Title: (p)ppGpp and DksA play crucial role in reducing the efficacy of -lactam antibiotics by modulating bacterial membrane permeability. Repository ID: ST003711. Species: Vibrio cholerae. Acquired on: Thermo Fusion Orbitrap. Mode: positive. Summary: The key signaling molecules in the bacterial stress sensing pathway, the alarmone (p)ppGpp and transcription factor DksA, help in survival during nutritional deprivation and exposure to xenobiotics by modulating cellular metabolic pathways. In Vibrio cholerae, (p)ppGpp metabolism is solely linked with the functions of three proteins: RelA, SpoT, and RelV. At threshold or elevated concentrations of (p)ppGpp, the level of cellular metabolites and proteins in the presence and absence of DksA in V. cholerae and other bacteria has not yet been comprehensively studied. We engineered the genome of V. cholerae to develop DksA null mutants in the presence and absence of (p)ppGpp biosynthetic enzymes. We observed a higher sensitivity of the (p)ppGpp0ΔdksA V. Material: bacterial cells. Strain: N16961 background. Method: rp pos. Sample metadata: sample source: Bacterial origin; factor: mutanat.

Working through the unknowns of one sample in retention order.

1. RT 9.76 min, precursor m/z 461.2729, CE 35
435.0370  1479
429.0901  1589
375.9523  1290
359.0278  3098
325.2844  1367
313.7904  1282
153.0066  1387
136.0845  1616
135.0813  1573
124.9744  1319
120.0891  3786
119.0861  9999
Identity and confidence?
Low-mass fragments fit 135.0813 C9H11O+, 119.0861 C9H11+.

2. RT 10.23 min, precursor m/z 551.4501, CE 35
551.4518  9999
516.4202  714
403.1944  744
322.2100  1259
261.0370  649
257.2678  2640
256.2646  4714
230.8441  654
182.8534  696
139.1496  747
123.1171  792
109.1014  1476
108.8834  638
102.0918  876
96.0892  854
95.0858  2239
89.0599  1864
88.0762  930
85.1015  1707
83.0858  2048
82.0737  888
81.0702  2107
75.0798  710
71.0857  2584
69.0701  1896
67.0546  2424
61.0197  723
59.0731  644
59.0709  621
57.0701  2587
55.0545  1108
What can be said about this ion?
Low-mass fragments fit 123.1171 C9H15+, 109.1014 C8H13+, 102.0918 C5H12NO+, 95.0858 C7H11+, 89.0599 C4H9O2+, 88.0762 C4H10NO+, 85.1015 C6H13+, 83.0858 C6H11+, 81.0702 C6H9+, 71.0857 C5H11+, 69.0701 C5H9+, 67.0546 C5H7+, 57.0701 C4H9+, 55.0545 C4H7+. Often a marker: 89.0599 (polyethylene glycol unit); isomers are possible. The spectrum may be mixed.

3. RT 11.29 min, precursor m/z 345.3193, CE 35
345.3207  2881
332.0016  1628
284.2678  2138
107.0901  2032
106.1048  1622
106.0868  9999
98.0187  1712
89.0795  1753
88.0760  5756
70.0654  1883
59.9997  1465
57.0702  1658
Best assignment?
Likely N,N-bis(2-hydroxyethyl)hexadecanamide, CCCCCCCCCCCCCCCC(=O)N(CCO)CCO or a close isomer (C20H41NO3, [M+H]+). Likely class: Fatty Acyls. The selected precursor is its M+1 isotope peak. Confidence 0.73.
